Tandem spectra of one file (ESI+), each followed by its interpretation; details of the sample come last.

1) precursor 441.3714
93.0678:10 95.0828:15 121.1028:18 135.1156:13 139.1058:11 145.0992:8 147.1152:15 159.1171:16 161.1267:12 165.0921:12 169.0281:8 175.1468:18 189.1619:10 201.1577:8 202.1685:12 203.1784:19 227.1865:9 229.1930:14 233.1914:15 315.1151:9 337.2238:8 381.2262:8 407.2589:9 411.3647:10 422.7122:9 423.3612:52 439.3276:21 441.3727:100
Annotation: Best ion formula, uncertain: C30H49O2+. It comes off at 7.6 min.

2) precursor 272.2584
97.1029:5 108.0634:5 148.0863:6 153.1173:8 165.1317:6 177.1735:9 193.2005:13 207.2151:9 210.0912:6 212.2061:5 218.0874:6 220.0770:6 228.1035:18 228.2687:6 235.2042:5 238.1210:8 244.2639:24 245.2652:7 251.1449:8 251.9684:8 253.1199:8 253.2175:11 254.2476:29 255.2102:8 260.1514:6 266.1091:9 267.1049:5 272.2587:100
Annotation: Ion formula C16H34NO2+; adduct and structure open. It comes off at 7.7 min.

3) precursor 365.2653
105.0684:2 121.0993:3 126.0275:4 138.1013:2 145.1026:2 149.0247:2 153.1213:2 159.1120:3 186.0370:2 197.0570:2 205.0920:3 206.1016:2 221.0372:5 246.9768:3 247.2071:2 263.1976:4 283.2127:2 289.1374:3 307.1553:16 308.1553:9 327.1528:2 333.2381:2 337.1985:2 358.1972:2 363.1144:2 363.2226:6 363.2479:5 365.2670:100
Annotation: Best ion formula, uncertain: C20H38NaO4+. This ion alone may not settle the call. It comes off at 7.6 min.

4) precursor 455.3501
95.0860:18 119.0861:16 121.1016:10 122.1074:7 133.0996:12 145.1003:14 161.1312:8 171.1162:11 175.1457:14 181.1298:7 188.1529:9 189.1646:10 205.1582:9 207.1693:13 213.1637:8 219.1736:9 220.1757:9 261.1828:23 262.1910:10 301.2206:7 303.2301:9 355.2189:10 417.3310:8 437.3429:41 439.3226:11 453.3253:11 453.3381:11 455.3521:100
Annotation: Best ion formula, uncertain: C30H47O3+. It comes off at 7.6 min.
Peaks:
  95.0860: C7H11+
  119.0861: C9H11+
  121.1016: C9H13+
  145.1003: C11H13+
  161.1312: C12H17+
  171.1162: C13H15+
  189.1646: C14H21+
  205.1582: C14H21O+
  213.1637: C16H21+
  219.1736: C15H23O+
  261.1828: C17H25O2+
  262.1910: C17H26O2+•
  303.2301: C20H31O2+
  437.3429: C30H45O2+
  439.3226: C29H43O3+
  455.3521: C30H47O3+ precursor

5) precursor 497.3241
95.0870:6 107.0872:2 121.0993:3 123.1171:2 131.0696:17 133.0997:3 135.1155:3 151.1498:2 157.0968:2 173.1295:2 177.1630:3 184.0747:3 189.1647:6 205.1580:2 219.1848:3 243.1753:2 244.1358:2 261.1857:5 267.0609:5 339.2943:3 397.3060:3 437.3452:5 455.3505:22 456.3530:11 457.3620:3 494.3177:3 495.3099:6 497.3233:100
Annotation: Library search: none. Formula: undetermined. Fragments with one fitting formula: 123.1171 C9H15+. It comes off at 7.7 min.

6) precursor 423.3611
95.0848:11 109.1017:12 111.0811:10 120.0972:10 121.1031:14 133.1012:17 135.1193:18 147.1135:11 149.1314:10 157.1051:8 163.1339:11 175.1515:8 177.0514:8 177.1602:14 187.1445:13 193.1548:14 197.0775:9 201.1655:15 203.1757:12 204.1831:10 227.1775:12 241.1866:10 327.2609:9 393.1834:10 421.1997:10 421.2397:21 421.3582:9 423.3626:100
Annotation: Best ion formula, uncertain: C30H47O+. This scan alone may not settle the call. It comes off at 7.6 min.

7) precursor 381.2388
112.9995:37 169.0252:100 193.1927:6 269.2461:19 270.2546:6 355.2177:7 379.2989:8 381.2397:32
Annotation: Best ion formula, uncertain: C18H38O6P+. This scan alone may not settle the call. It comes off at 7.6 min.
Peaks:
  112.9995: CH6O4P+
  169.0252: C4H10O5P+
  269.2461: C17H33O2+
  381.2397: C18H38O6P+ precursor

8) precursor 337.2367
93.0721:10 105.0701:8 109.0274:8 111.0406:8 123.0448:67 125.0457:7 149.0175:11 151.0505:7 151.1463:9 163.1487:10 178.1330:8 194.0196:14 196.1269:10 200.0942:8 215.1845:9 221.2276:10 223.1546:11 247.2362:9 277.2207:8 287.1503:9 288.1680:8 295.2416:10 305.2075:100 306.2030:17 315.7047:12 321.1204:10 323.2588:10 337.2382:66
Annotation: Ion formula C20H33O4+; adduct and structure open. This scan alone may not settle the call. It comes off at 7.6 min.

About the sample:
Organism or sample type: Mus musculus
Instrument: maXis
Study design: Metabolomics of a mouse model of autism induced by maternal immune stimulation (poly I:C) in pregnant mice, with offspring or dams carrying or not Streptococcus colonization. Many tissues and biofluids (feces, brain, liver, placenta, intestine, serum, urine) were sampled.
Run details: material: cecum; treatment: poly I:C, Streptococcus
Data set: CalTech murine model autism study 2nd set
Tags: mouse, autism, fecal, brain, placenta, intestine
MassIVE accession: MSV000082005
